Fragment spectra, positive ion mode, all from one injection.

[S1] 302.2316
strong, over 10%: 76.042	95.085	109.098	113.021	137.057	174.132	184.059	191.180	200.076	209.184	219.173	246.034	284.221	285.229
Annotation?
Ion C16H32NO4+, likely [M+H]+ of C16H31NO4; structure open. Elutes at 265 s.
Assigned peaks: m/z 284.221 C16H30NO3+ loss of H2O | m/z 219.173 C15H23O+ loss of CH9NO3 | m/z 191.180 C14H23+ | m/z 95.085 C7H11+

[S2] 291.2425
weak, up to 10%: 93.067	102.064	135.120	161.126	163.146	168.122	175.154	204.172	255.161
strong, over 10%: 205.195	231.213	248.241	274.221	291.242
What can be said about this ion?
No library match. No formula scored well. Elutes at 267 s.

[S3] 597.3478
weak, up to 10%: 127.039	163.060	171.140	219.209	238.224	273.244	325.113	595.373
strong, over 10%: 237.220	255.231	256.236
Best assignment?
Ion formula probably C28H53O13+. A better scan would help confirm this. Elutes at 267 s.
Ranked candidates for C28H52O13 [M+H]+: 0.11 COC(=O)CCCCCCCCCCCCCCOC1OC(CO)C(OC2OC(CO)C(O)C(O)C2O)C(O)C1O | 0.09 CC(CCCCCCCCCCCCCC(=O)O)OC1OC(CO)C(O)C(O)C1OC1OC(CO)C(O)C(O)C1O | 0.08 COC(=O)CCCCCCCCCCCCCCOC1OC(COC2OC(CO)C(O)C(O)C2O)C(O)C(O)C1O | 0.05 O=C(O)CCCCCCCCCCCCCCCOC1OC(CO)C(O)C(O)C1OC1OC(CO)C(O)C(O)C1O | 0.04 CCCCCCCC(O)C(CCCCCC)C(=O)OCC1OC(OC2OC(CO)C(O)C(O)C2O)C(O)C(O)C1O | 0.63 not listed
Assigned peaks: m/z 273.244 C16H33O3+ | m/z 255.231 C16H31O2+ | m/z 237.220 C16H29O+ | m/z 219.209 C16H27+ | m/z 163.060 C6H11O5+

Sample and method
Organism or sample type: Homo sapiens
Mass spectrometer: maXis
Preparation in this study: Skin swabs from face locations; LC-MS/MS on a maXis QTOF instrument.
Sample: material: facial skin swab; time: day 14, 4 hours after use; treatment: Colgate facial cleanser
Project: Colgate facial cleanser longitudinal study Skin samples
